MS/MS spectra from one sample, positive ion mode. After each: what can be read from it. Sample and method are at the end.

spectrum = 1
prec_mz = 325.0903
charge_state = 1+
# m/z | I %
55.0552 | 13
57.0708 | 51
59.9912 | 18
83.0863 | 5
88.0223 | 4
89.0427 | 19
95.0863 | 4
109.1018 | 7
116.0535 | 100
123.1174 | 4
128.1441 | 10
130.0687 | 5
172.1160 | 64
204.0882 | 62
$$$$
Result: By mass alone: 109.1018 C8H13+, 83.0863 C6H11+. No confident formula. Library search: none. Eluted at 1873 s.

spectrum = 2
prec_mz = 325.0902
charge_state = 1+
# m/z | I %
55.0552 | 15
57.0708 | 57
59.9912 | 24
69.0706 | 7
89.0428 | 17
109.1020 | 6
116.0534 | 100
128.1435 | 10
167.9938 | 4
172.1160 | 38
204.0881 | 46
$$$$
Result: By mass alone: 109.1020 C8H13+, 69.0706 C5H9+. No confident formula. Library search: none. Eluted at 1874 s.

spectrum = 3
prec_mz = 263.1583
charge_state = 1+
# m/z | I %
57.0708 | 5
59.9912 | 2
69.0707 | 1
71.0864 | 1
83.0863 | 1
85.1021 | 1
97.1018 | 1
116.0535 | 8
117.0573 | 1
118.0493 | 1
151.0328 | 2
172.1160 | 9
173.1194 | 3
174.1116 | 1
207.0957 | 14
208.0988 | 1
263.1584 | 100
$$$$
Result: Composition C15H23N2S+; not identified further. A better scan would help confirm this. Confidence 0.98. Eluted at 1874 s.
Peak formulas, by exact mass: 57.0708 C4H9+; 59.9912 CH2NS+; 69.0707 C5H9+; 71.0864 C5H11+; 83.0863 C6H11+; 85.1021 C6H13+; 97.1018 C7H13+; 116.0535 C5H10NS+; 151.0328 C7H7N2S+; 172.1160 C9H18NS+ (loss of C6H5N); 207.0957 C11H15N2S+ (loss of C4H8); 263.1584 C15H23N2S+ (precursor)

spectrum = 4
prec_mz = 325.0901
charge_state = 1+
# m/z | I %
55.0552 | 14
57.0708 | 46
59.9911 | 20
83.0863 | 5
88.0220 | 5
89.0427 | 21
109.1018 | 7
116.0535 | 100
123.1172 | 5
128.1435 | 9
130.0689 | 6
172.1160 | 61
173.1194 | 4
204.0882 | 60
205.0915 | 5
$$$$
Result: By mass alone: 109.1018 C8H13+, 83.0863 C6H11+. No confident formula. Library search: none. Eluted at 1874 s.

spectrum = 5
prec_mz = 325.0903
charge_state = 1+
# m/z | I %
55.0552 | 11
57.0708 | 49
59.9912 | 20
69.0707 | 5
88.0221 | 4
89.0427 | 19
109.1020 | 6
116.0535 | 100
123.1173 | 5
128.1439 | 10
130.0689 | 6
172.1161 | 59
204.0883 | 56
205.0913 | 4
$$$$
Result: By mass alone: 109.1020 C8H13+. No confident formula. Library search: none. Eluted at 1875 s.

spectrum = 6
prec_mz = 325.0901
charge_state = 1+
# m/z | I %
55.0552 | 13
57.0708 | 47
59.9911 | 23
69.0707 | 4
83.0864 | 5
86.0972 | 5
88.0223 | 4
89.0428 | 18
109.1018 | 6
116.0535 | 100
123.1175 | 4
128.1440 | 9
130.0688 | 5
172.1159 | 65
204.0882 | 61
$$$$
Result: By mass alone: 109.1018 C8H13+, 83.0864 C6H11+. No confident formula. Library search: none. Eluted at 1876 s.

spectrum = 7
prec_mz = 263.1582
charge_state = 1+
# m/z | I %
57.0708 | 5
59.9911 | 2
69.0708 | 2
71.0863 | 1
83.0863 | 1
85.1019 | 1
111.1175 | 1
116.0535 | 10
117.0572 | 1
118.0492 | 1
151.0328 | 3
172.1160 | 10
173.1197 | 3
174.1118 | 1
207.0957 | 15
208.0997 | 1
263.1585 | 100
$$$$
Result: Composition C15H23N2S+; not identified further. A better scan would help confirm this. Confidence 0.98. Eluted at 1876 s.
Peak formulas, by exact mass: 57.0708 C4H9+; 59.9911 CH2NS+; 69.0708 C5H9+; 71.0863 C5H11+; 83.0863 C6H11+; 85.1019 C6H13+; 111.1175 C8H15+; 116.0535 C5H10NS+; 151.0328 C7H7N2S+; 172.1160 C9H18NS+ (loss of C6H5N); 207.0957 C11H15N2S+ (loss of C4H8); 263.1585 C15H23N2S+ (precursor)

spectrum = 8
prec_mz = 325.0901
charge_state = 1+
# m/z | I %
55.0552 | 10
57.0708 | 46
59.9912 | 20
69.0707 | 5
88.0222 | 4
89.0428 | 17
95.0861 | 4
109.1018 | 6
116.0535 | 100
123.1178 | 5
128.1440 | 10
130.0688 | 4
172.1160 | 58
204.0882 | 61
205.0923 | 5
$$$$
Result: By mass alone: 109.1018 C8H13+. No confident formula. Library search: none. Eluted at 1876 s.

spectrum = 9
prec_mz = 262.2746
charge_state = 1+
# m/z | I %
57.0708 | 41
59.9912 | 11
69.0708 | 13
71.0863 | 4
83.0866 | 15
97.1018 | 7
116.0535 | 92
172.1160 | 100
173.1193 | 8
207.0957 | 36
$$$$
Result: No confident formula. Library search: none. Eluted at 1877 s.

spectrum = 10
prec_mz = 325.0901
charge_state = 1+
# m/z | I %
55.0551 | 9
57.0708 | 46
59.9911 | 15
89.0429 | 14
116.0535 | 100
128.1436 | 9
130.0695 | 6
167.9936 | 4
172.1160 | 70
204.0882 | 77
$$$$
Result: By mass alone: 57.0708 C4H9+, 55.0551 C4H7+. No confident formula. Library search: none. Eluted at 1877 s.

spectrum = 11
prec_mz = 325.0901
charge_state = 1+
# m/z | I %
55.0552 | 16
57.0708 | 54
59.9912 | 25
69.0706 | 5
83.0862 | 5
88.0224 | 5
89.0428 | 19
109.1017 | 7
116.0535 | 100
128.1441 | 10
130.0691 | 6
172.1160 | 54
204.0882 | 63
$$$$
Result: By mass alone: 109.1017 C8H13+, 57.0708 C4H9+. No confident formula. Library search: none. Eluted at 1878 s.

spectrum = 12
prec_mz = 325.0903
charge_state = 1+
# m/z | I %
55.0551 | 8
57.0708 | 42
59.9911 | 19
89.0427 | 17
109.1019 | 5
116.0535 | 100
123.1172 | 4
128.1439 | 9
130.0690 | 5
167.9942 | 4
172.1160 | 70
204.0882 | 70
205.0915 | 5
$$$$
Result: By mass alone: 109.1019 C8H13+, 57.0708 C4H9+, 55.0551 C4H7+. No confident formula. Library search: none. Eluted at 1879 s.

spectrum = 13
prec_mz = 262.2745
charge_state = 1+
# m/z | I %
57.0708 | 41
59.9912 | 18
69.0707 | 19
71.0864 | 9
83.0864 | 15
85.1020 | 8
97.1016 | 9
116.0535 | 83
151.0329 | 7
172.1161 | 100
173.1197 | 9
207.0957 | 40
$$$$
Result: By mass alone: 57.0708 C4H9+. No confident formula. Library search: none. Eluted at 1881 s.

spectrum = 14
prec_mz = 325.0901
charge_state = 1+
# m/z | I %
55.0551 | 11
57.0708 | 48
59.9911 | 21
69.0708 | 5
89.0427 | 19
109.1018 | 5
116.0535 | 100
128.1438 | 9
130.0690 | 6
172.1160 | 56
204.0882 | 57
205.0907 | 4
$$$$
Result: By mass alone: 69.0708 C5H9+, 55.0551 C4H7+. No confident formula. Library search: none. Eluted at 1882 s.

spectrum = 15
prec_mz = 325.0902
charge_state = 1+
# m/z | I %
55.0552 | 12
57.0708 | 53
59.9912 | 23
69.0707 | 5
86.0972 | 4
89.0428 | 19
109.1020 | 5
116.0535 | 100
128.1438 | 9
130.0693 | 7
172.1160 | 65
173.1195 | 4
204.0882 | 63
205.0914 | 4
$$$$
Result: By mass alone: 69.0707 C5H9+. No confident formula. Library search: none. Eluted at 1882 s.

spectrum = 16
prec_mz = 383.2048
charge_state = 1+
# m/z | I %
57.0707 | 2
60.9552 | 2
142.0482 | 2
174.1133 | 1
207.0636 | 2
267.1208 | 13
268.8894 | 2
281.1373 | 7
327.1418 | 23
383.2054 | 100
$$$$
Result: Composition C18H32NaO7+; not identified further. Eluted at 1884 s.

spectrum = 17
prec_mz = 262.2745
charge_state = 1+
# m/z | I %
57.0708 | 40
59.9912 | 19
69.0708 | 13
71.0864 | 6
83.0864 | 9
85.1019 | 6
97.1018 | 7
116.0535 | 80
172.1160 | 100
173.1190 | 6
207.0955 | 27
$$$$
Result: No confident formula. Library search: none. Eluted at 1885 s.

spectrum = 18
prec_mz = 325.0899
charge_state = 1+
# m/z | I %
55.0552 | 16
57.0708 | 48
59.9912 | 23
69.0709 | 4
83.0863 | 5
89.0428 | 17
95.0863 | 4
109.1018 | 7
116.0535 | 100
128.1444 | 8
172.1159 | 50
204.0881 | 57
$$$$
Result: By mass alone: 109.1018 C8H13+, 57.0708 C4H9+. No confident formula. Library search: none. Eluted at 1886 s.

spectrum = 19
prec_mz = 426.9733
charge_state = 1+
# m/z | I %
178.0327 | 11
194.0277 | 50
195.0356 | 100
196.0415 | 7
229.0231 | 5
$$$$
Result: Ranked ion formulas (unconfirmed): C16H14BrCl2N4O+, score 0.15. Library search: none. Eluted at 1887 s.

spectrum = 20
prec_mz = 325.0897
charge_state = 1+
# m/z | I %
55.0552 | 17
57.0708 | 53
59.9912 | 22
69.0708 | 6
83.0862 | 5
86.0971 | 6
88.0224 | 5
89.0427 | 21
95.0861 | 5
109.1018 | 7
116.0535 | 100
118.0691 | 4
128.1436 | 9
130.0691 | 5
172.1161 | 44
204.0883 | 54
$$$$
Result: By mass alone: 109.1018 C8H13+, 95.0861 C7H11+, 86.0971 C5H12N+, 69.0708 C5H9+. No confident formula. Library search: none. Eluted at 1887 s.

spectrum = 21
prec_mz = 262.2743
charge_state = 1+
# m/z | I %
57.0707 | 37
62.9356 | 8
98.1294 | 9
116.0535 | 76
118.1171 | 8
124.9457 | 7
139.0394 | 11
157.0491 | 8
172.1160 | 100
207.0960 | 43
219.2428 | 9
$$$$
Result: By mass alone: 57.0707 C4H9+. No confident formula. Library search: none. Eluted at 1888 s.

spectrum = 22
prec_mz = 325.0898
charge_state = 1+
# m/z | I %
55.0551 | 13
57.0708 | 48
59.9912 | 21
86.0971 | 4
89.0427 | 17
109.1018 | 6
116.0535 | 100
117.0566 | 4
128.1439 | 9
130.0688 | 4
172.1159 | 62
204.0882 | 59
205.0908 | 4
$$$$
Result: By mass alone: 109.1018 C8H13+, 57.0708 C4H9+, 55.0551 C4H7+. Ranked ion formulas (unconfirmed): C11H21N2O5S2+, score 0.09. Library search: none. Eluted at 1889 s.

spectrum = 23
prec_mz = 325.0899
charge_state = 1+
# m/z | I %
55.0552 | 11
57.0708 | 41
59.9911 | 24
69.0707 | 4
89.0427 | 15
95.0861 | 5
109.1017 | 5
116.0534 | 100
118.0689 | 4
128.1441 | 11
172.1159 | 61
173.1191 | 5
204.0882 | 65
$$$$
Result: By mass alone: 109.1017 C8H13+. No confident formula. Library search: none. Eluted at 1890 s.

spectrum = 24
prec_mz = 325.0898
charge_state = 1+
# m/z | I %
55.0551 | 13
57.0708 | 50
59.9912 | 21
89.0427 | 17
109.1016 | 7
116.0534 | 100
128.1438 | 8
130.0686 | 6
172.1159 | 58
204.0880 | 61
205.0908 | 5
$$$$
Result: By mass alone: 109.1016 C8H13+, 57.0708 C4H9+, 55.0551 C4H7+. Ranked ion formulas (unconfirmed): C11H21N2O5S2+, score 0.10. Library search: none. Eluted at 1890 s.

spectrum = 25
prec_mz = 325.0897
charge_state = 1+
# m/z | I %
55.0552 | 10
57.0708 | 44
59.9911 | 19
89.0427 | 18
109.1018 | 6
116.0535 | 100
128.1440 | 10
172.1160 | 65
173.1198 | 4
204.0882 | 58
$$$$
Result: By mass alone: 109.1018 C8H13+. No confident formula. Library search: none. Eluted at 1891 s.

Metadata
Source given for the study: environmental samples
Run details: method: hydroxyl derivatization
Dataset: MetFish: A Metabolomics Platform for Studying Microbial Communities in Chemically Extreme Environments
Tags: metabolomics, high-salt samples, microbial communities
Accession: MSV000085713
